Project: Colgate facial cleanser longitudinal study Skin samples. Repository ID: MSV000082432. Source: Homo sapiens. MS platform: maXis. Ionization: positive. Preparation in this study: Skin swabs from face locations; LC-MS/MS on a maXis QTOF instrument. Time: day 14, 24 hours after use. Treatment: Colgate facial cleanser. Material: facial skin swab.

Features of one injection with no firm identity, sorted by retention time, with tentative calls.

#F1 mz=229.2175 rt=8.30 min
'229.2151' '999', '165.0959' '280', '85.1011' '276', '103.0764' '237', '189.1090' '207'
Likely formula C14H28O2 ([M+H]+, ion C14H29O2+). This scan alone may not settle the call.
Annotated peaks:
85.1011: C6H13+
103.0764: C5H11O2+
229.2151: C14H29O2+ (precursor)

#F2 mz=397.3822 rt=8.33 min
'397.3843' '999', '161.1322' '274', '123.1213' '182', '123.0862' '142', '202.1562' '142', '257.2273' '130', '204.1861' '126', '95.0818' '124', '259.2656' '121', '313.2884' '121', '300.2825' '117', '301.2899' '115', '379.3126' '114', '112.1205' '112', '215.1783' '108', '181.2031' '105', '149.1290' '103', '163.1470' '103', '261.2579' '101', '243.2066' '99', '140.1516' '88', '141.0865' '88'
Best ion formula, uncertain: C29H49+.

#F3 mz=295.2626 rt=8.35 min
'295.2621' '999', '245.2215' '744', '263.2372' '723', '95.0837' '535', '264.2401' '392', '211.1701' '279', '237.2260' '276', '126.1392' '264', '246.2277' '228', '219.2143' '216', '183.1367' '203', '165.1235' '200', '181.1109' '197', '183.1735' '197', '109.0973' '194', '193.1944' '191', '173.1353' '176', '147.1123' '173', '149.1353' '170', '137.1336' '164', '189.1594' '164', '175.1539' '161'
Composition C19H35O2+; not identified further. Much of the strong signal is not assigned to this ion.

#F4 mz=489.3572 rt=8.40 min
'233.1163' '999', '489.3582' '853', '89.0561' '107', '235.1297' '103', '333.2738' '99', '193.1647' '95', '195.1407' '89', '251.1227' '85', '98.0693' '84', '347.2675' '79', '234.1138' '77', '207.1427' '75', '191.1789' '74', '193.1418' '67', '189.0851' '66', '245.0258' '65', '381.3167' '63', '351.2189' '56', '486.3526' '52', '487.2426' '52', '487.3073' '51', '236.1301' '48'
Best ion formula, uncertain: C30H49O5+.
Annotated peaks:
191.1789: C14H23+
193.1418: C9H21O4+
233.1163: C14H17O3+
351.2189: C20H31O5+
381.3167: C27H41O+
489.3582: C30H49O5+ (precursor)

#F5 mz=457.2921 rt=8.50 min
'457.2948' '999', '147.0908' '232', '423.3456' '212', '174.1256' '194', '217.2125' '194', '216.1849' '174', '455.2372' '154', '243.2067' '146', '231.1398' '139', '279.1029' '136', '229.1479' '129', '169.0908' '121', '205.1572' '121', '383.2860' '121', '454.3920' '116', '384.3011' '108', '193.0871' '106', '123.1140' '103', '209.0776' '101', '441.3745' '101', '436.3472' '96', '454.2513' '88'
Composition C26H42NaO5+; not identified further. This ion alone may not settle the call.

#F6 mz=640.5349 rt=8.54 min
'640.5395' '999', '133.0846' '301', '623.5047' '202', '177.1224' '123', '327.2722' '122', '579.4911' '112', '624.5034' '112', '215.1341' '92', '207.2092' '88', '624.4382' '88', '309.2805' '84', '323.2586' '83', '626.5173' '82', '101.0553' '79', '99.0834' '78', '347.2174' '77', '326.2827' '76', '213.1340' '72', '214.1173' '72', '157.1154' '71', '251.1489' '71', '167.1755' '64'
Best ion formula, uncertain: C34H74NO9+. This scan alone may not settle the call.

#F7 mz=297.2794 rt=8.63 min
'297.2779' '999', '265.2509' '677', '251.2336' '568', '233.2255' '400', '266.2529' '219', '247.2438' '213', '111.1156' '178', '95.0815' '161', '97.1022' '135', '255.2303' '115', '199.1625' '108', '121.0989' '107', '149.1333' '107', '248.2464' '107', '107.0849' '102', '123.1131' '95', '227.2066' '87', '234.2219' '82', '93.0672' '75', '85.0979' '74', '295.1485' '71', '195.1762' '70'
Best ion formula, uncertain: C19H37O2+.

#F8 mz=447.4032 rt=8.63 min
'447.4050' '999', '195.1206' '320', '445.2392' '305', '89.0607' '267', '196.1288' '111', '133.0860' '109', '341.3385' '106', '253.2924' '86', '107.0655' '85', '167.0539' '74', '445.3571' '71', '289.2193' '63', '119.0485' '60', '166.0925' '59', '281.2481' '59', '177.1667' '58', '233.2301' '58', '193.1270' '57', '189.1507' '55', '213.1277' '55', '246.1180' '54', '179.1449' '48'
Best ion formula, uncertain: C26H55O5+. This scan alone may not settle the call.

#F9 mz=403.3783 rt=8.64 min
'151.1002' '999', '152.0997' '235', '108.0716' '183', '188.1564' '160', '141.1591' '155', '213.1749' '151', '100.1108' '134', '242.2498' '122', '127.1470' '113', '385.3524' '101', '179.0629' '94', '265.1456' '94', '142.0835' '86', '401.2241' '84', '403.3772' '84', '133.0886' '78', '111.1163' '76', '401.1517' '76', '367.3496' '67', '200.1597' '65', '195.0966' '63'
Best ion formula, uncertain: C24H51O4+. Much of the strong signal is not assigned to this ion.

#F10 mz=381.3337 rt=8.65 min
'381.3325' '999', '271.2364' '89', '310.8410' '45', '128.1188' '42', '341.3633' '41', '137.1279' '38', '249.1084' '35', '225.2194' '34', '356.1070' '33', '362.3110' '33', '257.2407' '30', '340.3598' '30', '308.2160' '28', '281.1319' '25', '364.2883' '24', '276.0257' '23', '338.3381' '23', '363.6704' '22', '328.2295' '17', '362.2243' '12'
Composition C22H46NaO3+; not identified further. This ion alone may not settle the call.

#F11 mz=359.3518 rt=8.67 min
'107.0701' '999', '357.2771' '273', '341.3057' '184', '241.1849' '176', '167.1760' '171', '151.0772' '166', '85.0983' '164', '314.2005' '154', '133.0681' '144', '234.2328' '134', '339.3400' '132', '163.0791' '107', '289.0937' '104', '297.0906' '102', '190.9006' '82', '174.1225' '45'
Best ion formula, uncertain: C22H47O3+. This scan alone may not settle the call. Much of the strong signal is not assigned to this ion.

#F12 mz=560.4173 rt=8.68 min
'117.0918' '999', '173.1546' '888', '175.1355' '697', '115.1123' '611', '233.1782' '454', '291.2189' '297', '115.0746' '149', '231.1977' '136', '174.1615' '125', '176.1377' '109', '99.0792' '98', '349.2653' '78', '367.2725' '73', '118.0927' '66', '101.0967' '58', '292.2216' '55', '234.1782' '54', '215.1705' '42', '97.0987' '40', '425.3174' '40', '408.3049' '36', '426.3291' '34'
Small ions: 173.1546 C10H21O2+, 117.0918 C6H13O2+, 115.1123 C7H15O+, 101.0967 C6H13O+. No formula scored well. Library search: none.

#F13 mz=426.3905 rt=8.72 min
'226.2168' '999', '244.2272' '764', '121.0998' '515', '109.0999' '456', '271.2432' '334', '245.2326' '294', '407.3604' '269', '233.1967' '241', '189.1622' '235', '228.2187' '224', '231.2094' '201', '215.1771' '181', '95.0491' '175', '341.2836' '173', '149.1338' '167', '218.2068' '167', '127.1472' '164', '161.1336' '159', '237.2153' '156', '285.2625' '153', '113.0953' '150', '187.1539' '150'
Small ions: 127.1472 C9H19+. Tentative formulas, best first: C26H52NO3+ (58% of fragment height). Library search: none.

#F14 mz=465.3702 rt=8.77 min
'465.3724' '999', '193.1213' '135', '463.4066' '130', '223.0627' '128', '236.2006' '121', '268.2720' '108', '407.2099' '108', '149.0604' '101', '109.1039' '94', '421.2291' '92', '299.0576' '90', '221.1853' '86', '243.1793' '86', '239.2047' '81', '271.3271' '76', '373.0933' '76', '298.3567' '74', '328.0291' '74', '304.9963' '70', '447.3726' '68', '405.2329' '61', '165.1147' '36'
Best ion formula, uncertain: C30H50NaO2+. This ion alone may not settle the call.

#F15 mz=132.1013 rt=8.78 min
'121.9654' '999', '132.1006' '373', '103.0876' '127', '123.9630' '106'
Composition C6H14NO2+; not identified further. This scan alone may not settle the call. Much of the strong signal is not assigned to this ion.
